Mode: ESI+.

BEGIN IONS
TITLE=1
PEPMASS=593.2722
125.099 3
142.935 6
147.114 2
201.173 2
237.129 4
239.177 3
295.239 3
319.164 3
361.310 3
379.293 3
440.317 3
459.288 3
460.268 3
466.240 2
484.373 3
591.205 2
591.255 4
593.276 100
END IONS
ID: Composition C29H46KO10+; not identified further. Another ion of the same compound would help confirm this. RT 4.6 min.

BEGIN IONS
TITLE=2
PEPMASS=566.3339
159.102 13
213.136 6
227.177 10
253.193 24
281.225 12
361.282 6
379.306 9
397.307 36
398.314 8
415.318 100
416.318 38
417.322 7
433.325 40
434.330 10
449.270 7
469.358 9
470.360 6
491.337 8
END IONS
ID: Composition C27H52NO9S+; not identified further. RT 4.6 min.

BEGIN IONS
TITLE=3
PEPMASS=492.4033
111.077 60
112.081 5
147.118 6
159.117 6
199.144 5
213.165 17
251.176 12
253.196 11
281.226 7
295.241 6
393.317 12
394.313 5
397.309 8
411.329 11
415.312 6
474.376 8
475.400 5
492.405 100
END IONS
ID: Best ion formula, uncertain: C30H54NO4+. RT 4.5 min.

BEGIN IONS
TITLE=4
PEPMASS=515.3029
135.116 11 C10H15+
145.097 13
159.117 10 C12H15+
173.128 9
199.144 13
213.167 18 C13H25S+
215.182 13 C13H27S+
227.179 10 C17H23+
241.194 10 C18H25+
253.193 45 C19H25+
254.189 11
255.210 14 C19H27+
281.228 26
381.317 32 C24H45OS+
382.314 12
399.324 100
400.328 19
417.345 11
END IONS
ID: Composition C27H47O7S+; not identified further. Likely class: Steroids and steroid derivatives. Estimated probability 1.00. RT 4.8 min.

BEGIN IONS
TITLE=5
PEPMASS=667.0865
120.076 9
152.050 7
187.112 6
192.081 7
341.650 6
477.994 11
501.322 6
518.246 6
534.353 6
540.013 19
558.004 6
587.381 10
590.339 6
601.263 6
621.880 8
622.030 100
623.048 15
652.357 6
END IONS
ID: Best ion formula, uncertain: C30H28NaO12S2+. Another ion of the same compound would help confirm this. Much of the strong signal is not assigned to this ion. RT 3.8 min.

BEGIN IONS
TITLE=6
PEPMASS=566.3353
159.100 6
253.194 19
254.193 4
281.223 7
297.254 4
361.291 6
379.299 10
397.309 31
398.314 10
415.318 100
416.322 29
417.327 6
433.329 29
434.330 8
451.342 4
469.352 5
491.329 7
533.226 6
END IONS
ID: Composition C27H52NO9S+; not identified further. RT 4.4 min.

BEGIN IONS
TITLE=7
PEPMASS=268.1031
109.051 2
110.033 2
116.078 2
125.087 1
135.026 3
136.061 100 C5H6N5+
137.044 44
138.042 2
141.050 1
152.026 4
152.055 35 C5H6N5O+
153.042 4
153.056 5
164.049 1
180.059 1
193.091 1
202.062 1
227.144 1
END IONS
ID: [M+H]+ of C10H13N5O4; best candidate, uncertain: Adenosine, Nc1ncnc2c1ncn2C1OC(CO)C(O)C1O. Likely class: Purine nucleosides. Estimated probability 0.64. RT 0.4 min.
Chance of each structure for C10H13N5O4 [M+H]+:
Adenosine, Nc1ncnc2c1ncn2C1OC(CO)C(O)C1O, p=0.64
2'-Deoxyguanosine, N=c1nc(O)c2ncn(C3CC(O)C(CO)O3)c2[nH]1, p=0.03
something else, p=0.33

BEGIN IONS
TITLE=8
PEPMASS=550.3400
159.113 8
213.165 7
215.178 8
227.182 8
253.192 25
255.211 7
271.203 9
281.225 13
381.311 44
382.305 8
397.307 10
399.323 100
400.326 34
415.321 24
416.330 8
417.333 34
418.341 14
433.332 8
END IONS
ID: Composition C27H52NO8S+; not identified further. RT 4.8 min.

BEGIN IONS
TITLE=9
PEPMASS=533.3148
135.108 12
145.100 12 C11H13+
147.114 12
171.103 12 C9H15O3+
199.143 13
213.164 17 C16H21+
227.181 14
229.197 14 C14H29S+
253.194 35 C19H25+
254.198 16
281.227 20
381.315 56 C24H45OS+
382.316 18
397.305 12
399.326 100 C24H47O2S+
400.330 34
401.330 13
417.342 12 C24H49O3S+
END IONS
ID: [M+H]+ of C27H48O8S; a weak lead is CC(CCCC(C)(O)COS(=O)(=O)O)C1CCC2C3C(O)CC4CC(O)CCC4(C)C3CC(O)C12C or something close to it. Estimated probability 0.56. RT 4.7 min.

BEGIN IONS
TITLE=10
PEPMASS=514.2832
126.021 12 C2H8NO3S+
175.110 9 C12H15O+
199.144 11
208.063 15 C7H14NO4S+
209.133 14 C16H17+
211.145 10
225.165 11
227.141 27 C16H19O+
235.144 14
253.158 22 C18H21O+
317.227 28
335.235 100 C24H31O+
336.241 26
353.245 33 C24H33O2+
354.252 14
460.247 22
461.257 8 C23H41O7S+ loss of C3H3N
478.260 17 C26H40NO5S+ loss of 2 H2O
END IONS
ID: [M+H]+ of C26H43NO7S; best candidate, uncertain: 7-oxo-taurodeoxycholate, CC(CCC(=O)NCCS(=O)(=O)O)C1CCC2C3C(=O)CC4CC(O)CCC4(C)C3CC(O)C12C. Estimated probability 0.69. RT 4.0 min.
Chance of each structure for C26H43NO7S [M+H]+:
7-oxo-taurodeoxycholate, CC(CCC(=O)NCCS(=O)(=O)O)C1CCC2C3C(=O)CC4CC(O)CCC4(C)C3CC(O)C12C, p=0.69
something else, p=0.31

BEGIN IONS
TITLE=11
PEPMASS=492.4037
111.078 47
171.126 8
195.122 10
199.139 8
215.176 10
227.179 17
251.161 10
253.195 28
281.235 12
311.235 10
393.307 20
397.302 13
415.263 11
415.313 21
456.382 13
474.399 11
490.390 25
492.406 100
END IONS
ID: Best ion formula, uncertain: C30H54NO4+. RT 4.5 min.

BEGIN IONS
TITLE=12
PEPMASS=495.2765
111.081 19 C7H11O+
147.114 22
159.115 28
175.146 24 C13H19+
199.147 32 C15H19+
201.164 21 C15H21+
211.147 19 C16H19+
213.163 32 C16H21+
215.179 19 C16H23+
253.192 87 C19H25+
254.196 21
281.230 37 C18H33S+
379.299 18
397.313 75 C27H41O2+ loss of H2O4S
398.312 18
415.269 29 C26H39O2S+ loss of CH4O4
415.315 100
416.322 33
END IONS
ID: Ion C27H43O6S+, likely [M+H-2H2O]+ of C27H46O8S; structure open. Likely class: Steroids and steroid derivatives. Estimated probability 0.78. RT 4.4 min.
Chance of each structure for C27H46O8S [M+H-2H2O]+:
CC(CCC1OCC1COS(=O)(=O)O)C1CCC2C3C(O)CC4CC(O)CCC4(C)C3CC(O)C12C (in silico), p=0.08
CC(COS(=O)(=O)O)C(=O)CCC(C)C1CCC2C3C(O)CC4CC(O)CCC4(C)C3CC(O)C12C (in silico), p=0.03
something else, p=0.89

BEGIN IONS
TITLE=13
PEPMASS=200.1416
134.056 1
143.072 6
146.064 1
156.080 1
157.088 11
158.059 3
158.090 3
168.078 1
170.024 1
170.095 83 C12H12N+ loss of C2H6
171.101 45
172.082 2
172.108 8
173.108 1
175.063 4
176.063 1
184.118 1
200.141 100 precursor
END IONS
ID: Best ion formula, uncertain: C14H18N+. Estimated probability 0.53. RT 3.4 min.
Chance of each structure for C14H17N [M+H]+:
6-butan-2-yl-2-methylquinoline, CCC(C)c1ccc2nc(C)ccc2c1, p=0.13
2-butan-2-yl-4-methylquinoline, CCC(C)c1cc(C)c2ccccc2n1, p=0.07
something else, p=0.80

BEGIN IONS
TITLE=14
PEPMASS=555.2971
131.083 11
138.067 6
145.085 10 C7H13O3+
161.132 8 C12H17+
184.080 7
201.165 13
203.148 7
225.172 7
255.212 9
381.321 16 C24H45OS+
439.254 7 C24H39O5S+
439.318 17 C24H48NaO3S+
457.276 17
457.331 42 C27H46NaO4+ loss of H2O4S
458.339 16
475.338 100 C27H48NaO5+ loss of SO3
476.345 25
494.346 7
END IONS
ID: Ion C27H48NaO8S+, likely [M+Na]+ of C27H48O8S; structure open. Likely class: Steroids and steroid derivatives. Estimated probability 0.78. RT 5.0 min.

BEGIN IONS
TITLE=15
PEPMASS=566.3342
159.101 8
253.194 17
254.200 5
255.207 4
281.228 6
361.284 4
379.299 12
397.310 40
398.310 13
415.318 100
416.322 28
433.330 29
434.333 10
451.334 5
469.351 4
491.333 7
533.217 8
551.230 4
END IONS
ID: Composition C27H52NO9S+; not identified further. RT 4.4 min.

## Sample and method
Source given for the study: animalia
Acquired on: maXis
Preparation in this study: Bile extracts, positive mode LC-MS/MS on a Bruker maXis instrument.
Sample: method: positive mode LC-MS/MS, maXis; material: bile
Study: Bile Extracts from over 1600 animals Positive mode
